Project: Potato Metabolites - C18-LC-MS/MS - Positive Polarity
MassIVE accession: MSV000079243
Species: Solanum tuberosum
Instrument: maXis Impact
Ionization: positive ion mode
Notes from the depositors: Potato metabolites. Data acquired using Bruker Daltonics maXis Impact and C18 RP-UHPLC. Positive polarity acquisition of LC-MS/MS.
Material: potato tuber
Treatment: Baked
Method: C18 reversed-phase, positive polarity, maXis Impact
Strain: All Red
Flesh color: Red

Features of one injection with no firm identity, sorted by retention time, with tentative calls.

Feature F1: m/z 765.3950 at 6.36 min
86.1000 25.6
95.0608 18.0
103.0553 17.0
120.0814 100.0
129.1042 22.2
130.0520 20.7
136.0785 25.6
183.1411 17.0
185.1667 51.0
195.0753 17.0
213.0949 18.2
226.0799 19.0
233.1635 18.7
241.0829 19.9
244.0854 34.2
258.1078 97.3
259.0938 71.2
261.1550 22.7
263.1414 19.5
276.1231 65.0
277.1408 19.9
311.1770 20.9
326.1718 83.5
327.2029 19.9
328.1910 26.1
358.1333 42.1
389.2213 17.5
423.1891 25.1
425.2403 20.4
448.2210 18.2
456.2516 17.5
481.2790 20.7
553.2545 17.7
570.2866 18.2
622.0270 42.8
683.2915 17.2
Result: Fragments with one fitting formula: 103.0553 C8H7+, 95.0608 C5H7N2+. No confident formula. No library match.

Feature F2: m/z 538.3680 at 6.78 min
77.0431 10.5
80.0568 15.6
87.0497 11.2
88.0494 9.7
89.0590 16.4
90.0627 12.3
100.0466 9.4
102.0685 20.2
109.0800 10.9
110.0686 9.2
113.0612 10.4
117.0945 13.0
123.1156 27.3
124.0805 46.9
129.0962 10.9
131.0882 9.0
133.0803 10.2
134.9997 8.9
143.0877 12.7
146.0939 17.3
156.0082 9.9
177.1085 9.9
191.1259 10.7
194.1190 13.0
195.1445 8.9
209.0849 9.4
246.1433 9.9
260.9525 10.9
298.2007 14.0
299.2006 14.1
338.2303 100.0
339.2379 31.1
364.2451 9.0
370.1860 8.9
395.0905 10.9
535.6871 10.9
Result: Fragments with one fitting formula: 89.0590 C4H9O2+. No confident formula. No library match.

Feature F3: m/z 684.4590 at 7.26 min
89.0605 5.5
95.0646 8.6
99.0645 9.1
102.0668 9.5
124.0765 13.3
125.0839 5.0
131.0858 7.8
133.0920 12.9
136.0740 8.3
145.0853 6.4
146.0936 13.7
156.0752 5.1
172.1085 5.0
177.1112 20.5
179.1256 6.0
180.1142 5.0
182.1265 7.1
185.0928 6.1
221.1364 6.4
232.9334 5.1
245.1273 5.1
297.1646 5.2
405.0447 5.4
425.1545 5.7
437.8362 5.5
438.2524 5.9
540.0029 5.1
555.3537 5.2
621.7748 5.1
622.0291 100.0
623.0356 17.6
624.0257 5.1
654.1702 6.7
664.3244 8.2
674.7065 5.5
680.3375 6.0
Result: Fragments with one fitting formula: 131.0858 C10H11+, 124.0765 C7H10NO+, 89.0605 C4H9O2+. No confident formula. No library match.

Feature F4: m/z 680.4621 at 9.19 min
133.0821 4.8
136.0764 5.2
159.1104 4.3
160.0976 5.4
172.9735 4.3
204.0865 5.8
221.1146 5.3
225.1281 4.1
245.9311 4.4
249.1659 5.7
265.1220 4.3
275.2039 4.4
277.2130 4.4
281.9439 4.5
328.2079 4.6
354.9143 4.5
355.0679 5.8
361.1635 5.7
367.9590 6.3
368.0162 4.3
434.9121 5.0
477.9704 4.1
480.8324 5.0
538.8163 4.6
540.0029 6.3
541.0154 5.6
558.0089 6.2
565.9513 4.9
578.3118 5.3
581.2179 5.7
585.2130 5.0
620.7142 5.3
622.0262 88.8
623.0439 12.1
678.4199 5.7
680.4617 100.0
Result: Fragments with one fitting formula: 160.0976 C7H14NO3+, 136.0764 C8H10NO+. No confident formula. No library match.
